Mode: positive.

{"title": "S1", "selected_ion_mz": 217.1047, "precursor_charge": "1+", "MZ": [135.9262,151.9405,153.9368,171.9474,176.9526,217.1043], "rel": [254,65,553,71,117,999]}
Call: Reads as inorganic or metal-containing ion. Observed at 8.8 min.

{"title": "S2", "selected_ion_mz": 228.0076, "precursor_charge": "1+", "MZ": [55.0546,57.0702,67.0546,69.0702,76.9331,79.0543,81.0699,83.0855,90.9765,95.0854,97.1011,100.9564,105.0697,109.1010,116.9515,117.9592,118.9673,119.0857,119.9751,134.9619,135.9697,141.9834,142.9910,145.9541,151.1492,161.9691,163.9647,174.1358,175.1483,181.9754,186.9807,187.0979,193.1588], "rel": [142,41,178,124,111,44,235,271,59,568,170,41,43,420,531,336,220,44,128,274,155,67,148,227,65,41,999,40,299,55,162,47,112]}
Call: Reads as inorganic or metal-containing ion. This scan alone may not settle the call. Observed at 8.8 min.

{"title": "S3", "selected_ion_mz": 231.1356, "precursor_charge": "1+", "MZ": [53.0094,69.9350,124.0880,148.0867,149.0707,149.0822,150.0656,189.1138,190.0956,231.1384], "rel": [114,117,113,999,438,670,141,673,196,910], "ion": ["","","","C8H10N3+ (loss of C3H5N3)","","C7H9N4+ (loss of C4H6N2)","","C10H13N4+ (loss of CH2N2)","C8H10N6+•",""]}
Call: Tentative composition C11H15N6+. Observed at 8.8 min.
Ranked candidates for C11H14N6 [M+H]+: Cc1cc(Nc2nc(C)cc(C)n2)nc(N)n1 (in silico): 12%; Cc1cc(Nc2cc(C3CC3)[nH]n2)nc(N)n1: 4%; none of these: 84%

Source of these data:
Source given for the study: food fermentation metagenome
Mass spectrometer: Q Exactive
Preparation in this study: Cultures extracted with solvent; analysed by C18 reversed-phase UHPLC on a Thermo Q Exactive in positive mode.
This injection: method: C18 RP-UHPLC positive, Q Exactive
Data set: cheese cultures - Jan 2018
